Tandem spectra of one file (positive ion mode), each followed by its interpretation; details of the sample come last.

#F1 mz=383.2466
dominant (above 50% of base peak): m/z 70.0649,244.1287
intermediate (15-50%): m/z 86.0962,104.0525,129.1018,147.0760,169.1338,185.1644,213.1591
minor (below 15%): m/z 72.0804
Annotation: Fragments with one fitting formula: 86.0962 C5H12N+, 72.0804 C4H10N+, 70.0649 C4H8N+. It comes off at 5.6 min.

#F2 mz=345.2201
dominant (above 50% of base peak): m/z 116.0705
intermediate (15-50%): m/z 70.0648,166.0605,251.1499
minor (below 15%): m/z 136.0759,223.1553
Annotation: Fragments with one fitting formula: 116.0705 C5H10NO2+, 70.0648 C4H8N+. It comes off at 5.6 min.

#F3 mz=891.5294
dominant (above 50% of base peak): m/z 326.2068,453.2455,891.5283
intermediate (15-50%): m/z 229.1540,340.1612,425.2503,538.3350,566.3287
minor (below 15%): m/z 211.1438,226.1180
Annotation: Tentatively CCC(C)C(NC(=O)C(CC(N)=O)NC(=O)C(CCC(N)=O)NC(=O)C1CCCN1C(=O)C(N)CC(C)C)C(=O)N1CCCC1C(=O)N1CCCC1C(=O)NC(CC(C)C)C(=O)O or a related isomer (C42H70N10O11, [M+H]+). Confidence 0.51. It comes off at 5.6 min.
Chance of each structure for C42H70N10O11 [M+H]+: CCC(C)C(NC(=O)C(CC(N)=O)NC(=O)C(CCC(N)=O)NC(=O)C1CCCN1C(=O)C(N)CC(C)C)C(=O)N1CCCC1C(=O)N1CCCC1C(=O)NC(CC(C)C)C(=O)O, p=13%; something else, p=87%
Peak assignments: m/z 891.5283 precursor; m/z 229.1540 C11H21N2O3+; m/z 226.1180 C10H16N3O3+; m/z 211.1438 C11H19N2O2+

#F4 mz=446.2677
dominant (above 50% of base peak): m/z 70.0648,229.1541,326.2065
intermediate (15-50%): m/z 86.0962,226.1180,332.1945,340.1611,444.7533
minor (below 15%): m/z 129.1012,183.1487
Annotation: Fragments with one fitting formula: 86.0962 C5H12N+, 70.0648 C4H8N+. It comes off at 5.6 min.

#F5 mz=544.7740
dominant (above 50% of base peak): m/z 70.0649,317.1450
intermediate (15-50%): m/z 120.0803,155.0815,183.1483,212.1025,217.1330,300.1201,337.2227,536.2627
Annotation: Fragments with one fitting formula: 70.0649 C4H8N+. It comes off at 5.6 min.

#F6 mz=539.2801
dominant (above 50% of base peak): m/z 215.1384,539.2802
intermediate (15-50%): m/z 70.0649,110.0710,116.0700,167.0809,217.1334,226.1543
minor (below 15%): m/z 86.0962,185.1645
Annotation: Fragments with one fitting formula: 116.0700 C5H10NO2+, 86.0962 C5H12N+, 70.0649 C4H8N+. It comes off at 5.7 min.

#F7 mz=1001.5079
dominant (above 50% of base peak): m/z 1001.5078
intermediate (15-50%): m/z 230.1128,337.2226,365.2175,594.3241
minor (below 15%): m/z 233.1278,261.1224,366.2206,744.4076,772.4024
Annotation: Tentatively CCC(C)C(NC(=O)C1CCCN1C(=O)CNC(=O)C1CCCN1C(=O)C(Cc1ccccc1)NC(=O)C1CCCN1C(=O)C(N)Cc1ccc(O)cc1)C(=O)N1CCCC1C(=O)NC(CC(N)=O)C(=O)O or a related isomer (C50H68N10O12, [M+H]+). Likely class: Carboxylic acids and derivatives. Confidence 0.51. It comes off at 5.7 min.
Chance of each structure for C50H68N10O12 [M+H]+: CCC(C)C(NC(=O)C1CCCN1C(=O)CNC(=O)C1CCCN1C(=O)C(Cc1ccccc1)NC(=O)C1CCCN1C(=O)C(N)Cc1ccc(O)cc1)C(=O)N1CCCC1C(=O)NC(CC(N)=O)C(=O)O, p=38%; something else, p=62%
Peak assignments: m/z 1001.5078 precursor; m/z 233.1278 C13H17N2O2+

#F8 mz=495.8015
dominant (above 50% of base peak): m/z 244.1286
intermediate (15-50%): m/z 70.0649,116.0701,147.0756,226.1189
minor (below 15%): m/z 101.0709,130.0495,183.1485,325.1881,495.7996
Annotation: Fragments with one fitting formula: 116.0701 C5H10NO2+, 101.0709 C4H9N2O+, 70.0649 C4H8N+. It comes off at 5.7 min.

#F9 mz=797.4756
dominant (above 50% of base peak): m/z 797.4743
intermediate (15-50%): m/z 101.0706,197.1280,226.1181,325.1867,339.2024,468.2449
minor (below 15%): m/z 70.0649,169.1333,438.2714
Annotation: Tentative composition C37H65N8O11+. Confidence 0.59. It comes off at 5.7 min.
Peak assignments: m/z 797.4743 precursor; m/z 226.1181 C10H16N3O3+; m/z 197.1280 C10H17N2O2+; m/z 169.1333 C9H17N2O+; m/z 101.0706 C4H9N2O+; m/z 70.0649 C4H8N+

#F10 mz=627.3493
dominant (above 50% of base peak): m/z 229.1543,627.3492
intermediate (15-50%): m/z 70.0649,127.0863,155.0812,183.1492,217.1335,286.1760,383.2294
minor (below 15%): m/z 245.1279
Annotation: Likely Isoleucine, L-prolyl-phenylalanyl-prolylglycyl-prolyl-, CCC(C)C(NC(=O)C1CCCN1C(=O)CNC(=O)C1CCCN1C(=O)C(Cc1ccccc1)NC(=O)C1CCCN1)C(=O)O or a close isomer (C32H46N6O7, [M+H]+). Likely class: Polypeptides. Confidence 0.70. It comes off at 5.7 min.
Chance of each structure for C32H46N6O7 [M+H]+: Isoleucine, L-prolyl-phenylalanyl-prolylglycyl-prolyl-, CCC(C)C(NC(=O)C1CCCN1C(=O)CNC(=O)C1CCCN1C(=O)C(Cc1ccccc1)NC(=O)C1CCCN1)C(=O)O, p=70%; CC(C)CC(NC(=O)C1CCCN1C(=O)CNC(=O)C1CCCN1C(=O)C(Cc1ccccc1)NC(=O)C1CCCN1)C(=O)O (in silico), p=3%; something else, p=27%
Peak assignments: m/z 627.3492 precursor; m/z 286.1760 C13H24N3O4+; m/z 245.1279 C14H17N2O2+; m/z 229.1543 C11H21N2O3+; m/z 217.1335 C13H17N2O+; m/z 155.0812 C7H11N2O2+; m/z 127.0863 C6H11N2O+; m/z 70.0649 C4H8N+

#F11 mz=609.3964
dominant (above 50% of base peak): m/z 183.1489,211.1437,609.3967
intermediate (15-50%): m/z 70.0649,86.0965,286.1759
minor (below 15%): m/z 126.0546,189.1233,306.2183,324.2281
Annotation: Tentatively CCC(C)C(N)C(=O)NC(CC(C)C)C(=O)N1CCCC1C(=O)NC(C(=O)N1CCCC1C(=O)NC(C)C(=O)O)C(C)C or a related isomer (C30H52N6O7, [M+H]+). Likely class: Polypeptides. Confidence 0.50. It comes off at 5.8 min.
Peak assignments: m/z 609.3967 precursor; m/z 286.1759 C13H24N3O4+; m/z 211.1437 C11H19N2O2+; m/z 189.1233 C8H17N2O3+; m/z 126.0546 C6H8NO2+; m/z 86.0965 C5H12N+; m/z 70.0649 C4H8N+

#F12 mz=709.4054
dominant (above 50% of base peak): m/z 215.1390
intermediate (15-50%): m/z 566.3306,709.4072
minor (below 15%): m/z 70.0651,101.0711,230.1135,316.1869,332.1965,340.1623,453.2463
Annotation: Fragments with one fitting formula: 101.0711 C4H9N2O+, 70.0651 C4H8N+. It comes off at 5.8 min.

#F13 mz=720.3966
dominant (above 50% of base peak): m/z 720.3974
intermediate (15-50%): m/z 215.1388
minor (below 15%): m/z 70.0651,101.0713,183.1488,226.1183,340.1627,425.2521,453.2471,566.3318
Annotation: Fragments with one fitting formula: 101.0713 C4H9N2O+, 70.0651 C4H8N+. It comes off at 5.8 min.

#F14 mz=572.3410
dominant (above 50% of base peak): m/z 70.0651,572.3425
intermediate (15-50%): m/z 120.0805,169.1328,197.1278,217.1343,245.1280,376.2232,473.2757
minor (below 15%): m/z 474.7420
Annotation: Tentatively CC(C)CC(NC(=O)C(Cc1ccccc1)NC(=O)C1CCCN1C(=O)C1CCCN1C(=O)C(N)C(C)C)C(=O)O or a related isomer (C30H45N5O6, [M+H]+). Likely class: Polypeptides. Confidence 0.59. It comes off at 5.9 min.
Chance of each structure for C30H45N5O6 [M+H]+: CC(C)CC(NC(=O)C(Cc1ccccc1)NC(=O)C1CCCN1C(=O)C1CCCN1C(=O)C(N)C(C)C)C(=O)O, p=59%; something else, p=41%
Peak assignments: m/z 572.3425 precursor; m/z 473.2757 C25H37N4O5+; m/z 245.1280 C14H17N2O2+; m/z 217.1343 C13H17N2O+; m/z 197.1278 C10H17N2O2+; m/z 169.1328 C9H17N2O+; m/z 120.0805 C8H10N+; m/z 70.0651 C4H8N+

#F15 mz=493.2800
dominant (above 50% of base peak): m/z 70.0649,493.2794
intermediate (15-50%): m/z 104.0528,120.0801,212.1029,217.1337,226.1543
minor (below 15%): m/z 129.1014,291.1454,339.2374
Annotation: Fragments with one fitting formula: 70.0649 C4H8N+. It comes off at 5.9 min.

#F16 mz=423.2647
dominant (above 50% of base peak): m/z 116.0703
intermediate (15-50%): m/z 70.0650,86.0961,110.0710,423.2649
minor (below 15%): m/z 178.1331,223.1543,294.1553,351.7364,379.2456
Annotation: Formula candidates: C26H35N2O3+ 0.10. Fragments with one fitting formula: 116.0703 C5H10NO2+, 86.0961 C5H12N+, 70.0650 C4H8N+. It comes off at 5.9 min.

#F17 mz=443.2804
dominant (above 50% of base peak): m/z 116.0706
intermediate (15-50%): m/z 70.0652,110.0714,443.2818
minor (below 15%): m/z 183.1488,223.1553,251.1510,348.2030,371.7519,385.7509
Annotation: Formula candidates: C28H35N4O+ 0.19. Fragments with one fitting formula: 116.0706 C5H10NO2+, 70.0652 C4H8N+. It comes off at 6.0 min.

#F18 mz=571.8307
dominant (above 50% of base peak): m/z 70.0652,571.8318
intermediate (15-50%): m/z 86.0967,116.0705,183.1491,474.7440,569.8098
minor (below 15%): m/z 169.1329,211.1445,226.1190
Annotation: Fragments with one fitting formula: 116.0705 C5H10NO2+, 86.0967 C5H12N+, 70.0652 C4H8N+. It comes off at 6.0 min.

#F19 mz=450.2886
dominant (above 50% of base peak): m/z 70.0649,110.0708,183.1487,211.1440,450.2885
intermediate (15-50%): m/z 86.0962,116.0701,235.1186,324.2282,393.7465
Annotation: Fragments with one fitting formula: 116.0701 C5H10NO2+, 86.0962 C5H12N+, 70.0649 C4H8N+. It comes off at 6.0 min.

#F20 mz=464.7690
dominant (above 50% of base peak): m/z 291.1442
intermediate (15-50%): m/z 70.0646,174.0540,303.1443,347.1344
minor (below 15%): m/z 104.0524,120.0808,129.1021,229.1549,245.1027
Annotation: Fragments with one fitting formula: 120.0808 C8H10N+, 70.0646 C4H8N+. It comes off at 6.0 min.

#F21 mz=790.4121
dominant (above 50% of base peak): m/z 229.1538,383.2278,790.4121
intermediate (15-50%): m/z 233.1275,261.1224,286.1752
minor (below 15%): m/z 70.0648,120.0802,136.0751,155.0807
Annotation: Likely CCC(C)C(NC(=O)C1CCCN1C(=O)CNC(=O)C1CCCN1C(=O)C(Cc1ccccc1)NC(=O)C1CCCN1C(=O)C(N)Cc1ccc(O)cc1)C(=O)O or a close isomer (C41H55N7O9, [M+H]+). Confidence 0.73. It comes off at 6.0 min.
Chance of each structure for C41H55N7O9 [M+H]+: CCC(C)C(NC(=O)C1CCCN1C(=O)CNC(=O)C1CCCN1C(=O)C(Cc1ccccc1)NC(=O)C1CCCN1C(=O)C(N)Cc1ccc(O)cc1)C(=O)O, p=73%; something else, p=27%
Peak assignments: m/z 790.4121 precursor; m/z 261.1224 C14H17N2O3+; m/z 233.1275 C13H17N2O2+; m/z 229.1538 C11H21N2O3+; m/z 155.0807 C7H11N2O2+; m/z 136.0751 C8H10NO+; m/z 120.0802 C8H10N+; m/z 70.0648 C4H8N+

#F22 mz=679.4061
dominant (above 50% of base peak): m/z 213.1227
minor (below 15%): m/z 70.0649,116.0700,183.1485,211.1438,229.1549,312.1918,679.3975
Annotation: Fragments with one fitting formula: 116.0700 C5H10NO2+, 70.0649 C4H8N+. It comes off at 6.0 min.

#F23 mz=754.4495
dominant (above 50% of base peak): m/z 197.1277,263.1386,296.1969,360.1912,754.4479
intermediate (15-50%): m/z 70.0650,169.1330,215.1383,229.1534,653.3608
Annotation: Ion C39H60N7O8+, likely [M+H]+ of C39H59N7O8; structure open. Likely class: Polypeptides. Confidence 0.89. It comes off at 6.1 min.
Chance of each structure for C39H59N7O8 [M+H]+: CC(C)C(N)C(=O)N1CCCC1C(=O)NC(C(=O)NC(C(=O)N1CCCC1C(=O)N1CCCC1C(=O)NC(Cc1ccccc1)C(=O)O)C(C)C)C(C)C (in silico), p=12%; something else, p=88%
Peak assignments: m/z 754.4479 precursor; m/z 653.3608 C34H49N6O7+; m/z 296.1969 C15H26N3O3+; m/z 263.1386 C14H19N2O3+; m/z 229.1534 C11H21N2O3+; m/z 215.1383 C10H19N2O3+; m/z 197.1277 C10H17N2O2+; m/z 169.1330 C9H17N2O+; m/z 70.0650 C4H8N+

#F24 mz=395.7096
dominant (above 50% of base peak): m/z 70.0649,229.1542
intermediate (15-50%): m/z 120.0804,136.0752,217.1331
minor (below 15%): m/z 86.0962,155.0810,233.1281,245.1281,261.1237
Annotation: Fragments with one fitting formula: 86.0962 C5H12N+, 70.0649 C4H8N+. It comes off at 6.1 min.

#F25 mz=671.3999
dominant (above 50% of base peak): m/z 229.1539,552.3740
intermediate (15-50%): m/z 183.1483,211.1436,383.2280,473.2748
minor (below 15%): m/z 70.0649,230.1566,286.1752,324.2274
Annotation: Fragments with one fitting formula: 70.0649 C4H8N+. It comes off at 6.1 min.

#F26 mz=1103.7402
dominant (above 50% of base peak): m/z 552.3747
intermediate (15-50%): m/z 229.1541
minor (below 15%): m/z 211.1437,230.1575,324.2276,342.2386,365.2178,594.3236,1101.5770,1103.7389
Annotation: The ion is C56H99N10O12+. Some main peaks are unassigned, so the spectrum may be mixed. It comes off at 6.1 min.

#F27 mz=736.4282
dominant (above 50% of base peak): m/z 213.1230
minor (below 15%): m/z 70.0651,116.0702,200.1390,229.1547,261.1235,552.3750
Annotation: Fragments with one fitting formula: 116.0702 C5H10NO2+, 70.0651 C4H8N+. It comes off at 6.2 min.

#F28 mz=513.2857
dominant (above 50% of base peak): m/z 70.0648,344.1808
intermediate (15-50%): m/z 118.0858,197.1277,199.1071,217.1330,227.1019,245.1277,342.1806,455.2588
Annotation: Fragments with one fitting formula: 118.0858 C5H12NO2+, 70.0648 C4H8N+. It comes off at 6.2 min.

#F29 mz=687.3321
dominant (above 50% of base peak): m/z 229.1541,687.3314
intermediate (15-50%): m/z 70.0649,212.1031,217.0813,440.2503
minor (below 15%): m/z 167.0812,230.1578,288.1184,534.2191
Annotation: Fragments with one fitting formula: 70.0649 C4H8N+. It comes off at 6.2 min.

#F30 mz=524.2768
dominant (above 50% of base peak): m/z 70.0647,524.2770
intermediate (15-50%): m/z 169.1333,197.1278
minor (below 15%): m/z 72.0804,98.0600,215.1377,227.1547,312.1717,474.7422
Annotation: Fragments with one fitting formula: 72.0804 C4H10N+, 70.0647 C4H8N+. It comes off at 6.2 min.

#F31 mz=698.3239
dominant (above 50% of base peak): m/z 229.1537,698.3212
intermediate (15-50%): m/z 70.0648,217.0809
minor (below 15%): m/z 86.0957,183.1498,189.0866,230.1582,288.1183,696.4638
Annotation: Fragments with one fitting formula: 86.0957 C5H12N+, 70.0648 C4H8N+. It comes off at 6.2 min.

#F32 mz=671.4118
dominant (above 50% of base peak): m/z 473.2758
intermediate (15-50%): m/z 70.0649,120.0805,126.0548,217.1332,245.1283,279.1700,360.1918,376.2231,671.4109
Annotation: Tentatively CC(C)CC(NC(=O)C(Cc1ccccc1)NC(=O)C1CCCN1C(=O)C1CCCN1C(=O)C(NC(=O)C(N)C(C)C)C(C)C)C(=O)O or a related isomer (C35H54N6O7, [M+H]+). Likely class: Polypeptides. Confidence 0.55. It comes off at 6.3 min.
Chance of each structure for C35H54N6O7 [M+H]+: CC(C)CC(NC(=O)C(Cc1ccccc1)NC(=O)C1CCCN1C(=O)C1CCCN1C(=O)C(NC(=O)C(N)C(C)C)C(C)C)C(=O)O, p=55%; CCC(C)C(NC(=O)C(Cc1ccccc1)NC(=O)C1CCCN1C(=O)C1CCCN1C(=O)C(NC(=O)C(N)C(C)C)C(C)C)C(=O)O (in silico), p=5%; something else, p=40%
Peak assignments: m/z 671.4109 precursor; m/z 473.2758 C25H37N4O5+; m/z 279.1700 C15H23N2O3+; m/z 245.1283 C14H17N2O2+; m/z 217.1332 C13H17N2O+; m/z 126.0548 C6H8NO2+; m/z 120.0805 C8H10N+; m/z 70.0649 C4H8N+

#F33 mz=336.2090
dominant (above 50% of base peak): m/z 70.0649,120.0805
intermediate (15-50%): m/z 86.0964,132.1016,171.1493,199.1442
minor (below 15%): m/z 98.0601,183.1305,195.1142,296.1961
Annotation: Fragments with one fitting formula: 86.0964 C5H12N+, 70.0649 C4H8N+. It comes off at 6.3 min.

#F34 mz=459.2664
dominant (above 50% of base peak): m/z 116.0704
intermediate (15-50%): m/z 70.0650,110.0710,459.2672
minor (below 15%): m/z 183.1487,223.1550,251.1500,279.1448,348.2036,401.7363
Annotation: Fragments with one fitting formula: 116.0704 C5H10NO2+, 70.0650 C4H8N+. It comes off at 6.4 min.

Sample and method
Sample origin: Burkholderia multivorans
Acquired on: impact II
Sample metadata: extract: solid-phase extraction; medium: LB; strain: CF2; time: 48 h
Project: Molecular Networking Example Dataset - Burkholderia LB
Tags: Burkholderia, ornibactin
